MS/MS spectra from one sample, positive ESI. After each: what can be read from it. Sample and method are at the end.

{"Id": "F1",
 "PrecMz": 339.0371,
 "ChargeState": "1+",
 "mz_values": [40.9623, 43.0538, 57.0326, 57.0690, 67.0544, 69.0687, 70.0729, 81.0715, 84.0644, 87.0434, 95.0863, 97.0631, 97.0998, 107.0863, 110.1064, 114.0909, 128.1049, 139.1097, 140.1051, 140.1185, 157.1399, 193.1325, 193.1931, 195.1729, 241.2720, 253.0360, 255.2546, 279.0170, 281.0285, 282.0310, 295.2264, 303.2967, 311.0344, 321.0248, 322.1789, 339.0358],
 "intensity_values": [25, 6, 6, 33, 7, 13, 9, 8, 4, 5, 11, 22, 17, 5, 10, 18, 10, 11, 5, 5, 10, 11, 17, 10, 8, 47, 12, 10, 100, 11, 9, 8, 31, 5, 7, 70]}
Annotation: Neutral losses: C2H4O2 to 279.0170, C3H2O3 to 253.0360. Fragments with one fitting formula: 107.0863 C8H11+, 95.0863 C7H11+, 87.0434 C4H7O2+, 69.0687 C5H9+, 67.0544 C5H7+, 57.0690 C4H9+, 57.0326 C3H5O+, 43.0538 C3H7+. Formula: undetermined. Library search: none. Elutes at 31.1 min.

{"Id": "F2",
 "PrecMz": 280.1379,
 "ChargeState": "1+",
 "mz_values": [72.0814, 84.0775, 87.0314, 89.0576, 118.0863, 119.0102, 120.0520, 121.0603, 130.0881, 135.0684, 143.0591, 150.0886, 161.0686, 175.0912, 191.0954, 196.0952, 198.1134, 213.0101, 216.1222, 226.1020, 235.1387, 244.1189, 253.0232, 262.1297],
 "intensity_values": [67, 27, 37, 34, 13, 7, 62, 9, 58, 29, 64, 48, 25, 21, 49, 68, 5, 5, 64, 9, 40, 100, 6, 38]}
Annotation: C11H22NO7+; most likely C11H21NO7 as [M+H]+. No structure assigned. Confidence 0.86. Elutes at 31.3 min.
Peaks:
  72.0814: C4H10N+
  118.0863: C5H12NO2+
  135.0684: C8H9NO+•
  198.1134: C10H16NO3+ (CH6O4 lost)
  216.1222: C10H18NO4+ (CH2O2 + H2O lost)
  244.1189: C11H18NO5+ (2 H2O lost)
  262.1297: C11H20NO6+ (H2O lost)
Candidates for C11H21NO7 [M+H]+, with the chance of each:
  CC(C)C(NCC(=O)C(O)C(O)C(O)CO)C(=O)O 0.31
  N-(1-Deoxy-1-fructosyl)valine, CC(C)C(NCC1(O)OC(CO)C(O)C1O)C(=O)O 0.08
  N-(1-deoxy-fructopyranos-1-yl)-valine betaine, CC(C)C(NCC1(O)OCC(O)C(O)C1O)C(=O)O 0.07
  other 0.54

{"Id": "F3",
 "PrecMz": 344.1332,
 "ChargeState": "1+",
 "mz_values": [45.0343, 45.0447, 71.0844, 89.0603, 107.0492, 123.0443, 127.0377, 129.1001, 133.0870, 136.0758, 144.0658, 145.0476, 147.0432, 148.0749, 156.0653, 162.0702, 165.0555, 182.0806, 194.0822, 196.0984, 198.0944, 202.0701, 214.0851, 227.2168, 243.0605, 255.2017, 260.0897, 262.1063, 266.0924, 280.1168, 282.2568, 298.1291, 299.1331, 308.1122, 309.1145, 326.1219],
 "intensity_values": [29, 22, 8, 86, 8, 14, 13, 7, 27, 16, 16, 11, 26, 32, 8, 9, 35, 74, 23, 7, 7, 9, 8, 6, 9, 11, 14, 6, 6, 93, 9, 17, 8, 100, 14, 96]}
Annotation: Likely N-Fructosyl tyrosine, O=C(O)C(Cc1ccc(O)cc1)NCC1(O)OC(CO)C(O)C1O or a close isomer (C15H21NO8, [M+H]+). Likely class: Carboxylic acids and derivatives. Confidence 0.80. Elutes at 31.2 min.
Peaks:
  45.0343: C2H5O+
  71.0844: C5H11+
  89.0603: C4H9O2+
  107.0492: C7H7O+
  123.0443: C7H7O2+
  136.0758: C8H10NO+
  144.0658: C6H10NO3+
  147.0432: C9H7O2+
  148.0749: C9H10NO+
  156.0653: C7H10NO3+
  165.0555: C9H9O3+
  182.0806: C9H12NO3+
  194.0822: C10H12NO3+
  202.0701: C8H12NO5+
  214.0851: C13H12NO2+
  262.1063: C14H16NO4+ (CH6O4 lost)
  280.1168: C14H18NO5+ (CH2O2 + H2O lost)
  298.1291: C14H20NO6+ (CH2O2 lost)
  308.1122: C15H18NO6+ (2 H2O lost)
  326.1219: C15H20NO7+ (H2O lost)
Candidates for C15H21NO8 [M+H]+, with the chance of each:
  N-Fructosyl tyrosine, O=C(O)C(Cc1ccc(O)cc1)NCC1(O)OC(CO)C(O)C1O 0.25
  N-(1-deoxy-fructopyranos-1-yl)-tyrosine betaine, O=C(O)C(Cc1ccc(O)cc1)NCC1(O)OCC(O)C(O)C1O 0.15
  O=C(O)C(Cc1ccc(O)cc1)NCC(=O)C(O)C(O)C(O)CO 0.03
  other 0.57

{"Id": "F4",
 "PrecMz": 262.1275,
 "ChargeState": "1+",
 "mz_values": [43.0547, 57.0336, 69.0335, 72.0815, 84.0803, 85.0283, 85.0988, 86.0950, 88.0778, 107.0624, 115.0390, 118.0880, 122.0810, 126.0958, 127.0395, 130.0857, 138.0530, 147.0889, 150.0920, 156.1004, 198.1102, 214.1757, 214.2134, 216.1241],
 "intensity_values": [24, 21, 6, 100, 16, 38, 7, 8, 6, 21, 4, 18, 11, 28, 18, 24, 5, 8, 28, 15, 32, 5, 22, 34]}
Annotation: C11H20NO6+; most likely C11H19NO6 as [M+H]+. No structure assigned. Likely class: Carboxylic acids and derivatives. Confidence 0.82. Elutes at 31.0 min.
Peaks:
  43.0547: C3H7+
  57.0336: C3H5O+
  69.0335: C4H5O+
  72.0815: C4H10N+
  84.0803: C5H10N+
  85.0283: C4H5O2+
  115.0390: C5H7O3+
  122.0810: C4H12NO3+
  127.0395: C6H7O3+
  130.0857: C6H12NO2+
  150.0920: C9H12NO+
  216.1241: C10H18NO4+ (CH2O2 lost)

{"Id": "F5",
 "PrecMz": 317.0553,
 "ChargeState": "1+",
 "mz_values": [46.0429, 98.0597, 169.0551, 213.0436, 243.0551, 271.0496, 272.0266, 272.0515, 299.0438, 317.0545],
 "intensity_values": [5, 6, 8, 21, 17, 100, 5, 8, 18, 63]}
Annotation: Neutral losses: H2O to 299.0438, CH2O2 to 271.0496, C2H2O3 to 243.0551. Ranked ion formulas (unconfirmed): C10H13N4O6S+ (74% of fragment height). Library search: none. Elutes at 31.3 min.

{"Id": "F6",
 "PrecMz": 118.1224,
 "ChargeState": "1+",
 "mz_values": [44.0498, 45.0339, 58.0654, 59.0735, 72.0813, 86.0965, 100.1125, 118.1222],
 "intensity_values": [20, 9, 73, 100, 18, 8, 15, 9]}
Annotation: [M+H]+ of C6H15NO, probably N,N-Diethylethanolamine, CCN(CC)CCO. Likely class: Organonitrogen compounds. Confidence 0.80. Elutes at 31.4 min.
Peaks:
  44.0498: C2H6N+ (C4H10O lost)
  45.0339: C2H5O+ (C4H11N lost)
  58.0654: C3H8N+ (C3H8O lost)
  72.0813: C4H10N+ (C2H6O lost)
  86.0965: C5H12N+ (CH4O lost)
  100.1125: C6H14N+ (H2O lost)
  118.1222: C6H16NO+ precursor
Candidates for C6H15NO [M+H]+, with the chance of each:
  N,N-Diethylethanolamine, CCN(CC)CCO 0.80
  other 0.20

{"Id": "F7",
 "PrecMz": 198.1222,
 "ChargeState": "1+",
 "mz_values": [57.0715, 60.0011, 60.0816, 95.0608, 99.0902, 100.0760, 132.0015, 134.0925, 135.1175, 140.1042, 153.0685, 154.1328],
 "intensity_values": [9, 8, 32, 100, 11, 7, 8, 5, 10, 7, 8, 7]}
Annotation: [M+H]+ of C9H15N3O2; best candidate, uncertain: Hercynine, C[N+](C)(C)C(Cc1cnc[nH]1)C(=O)[O-]. Likely class: Carboxylic acids and derivatives. A better scan would help confirm this. Confidence 0.65. Elutes at 31.3 min.
Peaks:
  60.0816: C3H10N+
  95.0608: C5H7N2+
  100.0760: C5H10NO+ (C4H6N2O lost)
  134.0925: C4H12N3O2+ (C5H4 lost)
  154.1328: C8H16N3+ (CO2 lost)
Candidates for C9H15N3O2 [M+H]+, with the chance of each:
  Hercynine, C[N+](C)(C)C(Cc1cnc[nH]1)C(=O)[O-] 0.65
  other 0.35

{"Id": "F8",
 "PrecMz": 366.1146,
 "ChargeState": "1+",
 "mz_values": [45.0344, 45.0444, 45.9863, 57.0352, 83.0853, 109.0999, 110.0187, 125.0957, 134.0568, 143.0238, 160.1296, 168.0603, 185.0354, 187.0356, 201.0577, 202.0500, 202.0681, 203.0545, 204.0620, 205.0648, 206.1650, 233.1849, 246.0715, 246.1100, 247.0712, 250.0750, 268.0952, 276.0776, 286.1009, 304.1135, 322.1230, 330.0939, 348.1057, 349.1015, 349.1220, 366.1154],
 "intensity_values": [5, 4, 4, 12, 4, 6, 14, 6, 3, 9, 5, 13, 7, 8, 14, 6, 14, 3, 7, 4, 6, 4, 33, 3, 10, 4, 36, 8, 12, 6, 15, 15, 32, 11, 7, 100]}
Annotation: C15H21NNaO8+; most likely C15H21NO8 as [M+Na]+. No structure assigned. Likely class: Carboxylic acids and derivatives. A better scan would help confirm this. Confidence 0.90. Elutes at 31.3 min.
Peaks:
  45.0344: C2H5O+
  83.0853: C6H11+
  109.0999: C8H13+
  125.0957: C8H13O+
  134.0568: C6H9NNaO+
  187.0356: C9H8NaO3+
  202.0681: C6H13NNaO5+
  203.0545: C8H11O6+
  204.0620: C9H11NNaO3+
  246.1100: C12H17NNaO3+
  304.1135: C14H19NNaO5+ (CH2O3 lost)
  348.1057: C15H19NNaO7+ (H2O lost)
  366.1154: C15H21NNaO8+ precursor
Candidates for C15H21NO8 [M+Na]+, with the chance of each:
  O=CC(NC(Cc1ccc(O)cc1)C(=O)O)C(O)C(O)C(O)CO (in silico) 0.15
  NC(Cc1ccc(O)cc1)C(=O)OC(C=O)C(O)C(O)C(O)CO 0.03
  other 0.82

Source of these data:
Organism: Homo sapiens
MS platform: 6545 Q-TOF LC/MS
Dose: 10 uL injection
Data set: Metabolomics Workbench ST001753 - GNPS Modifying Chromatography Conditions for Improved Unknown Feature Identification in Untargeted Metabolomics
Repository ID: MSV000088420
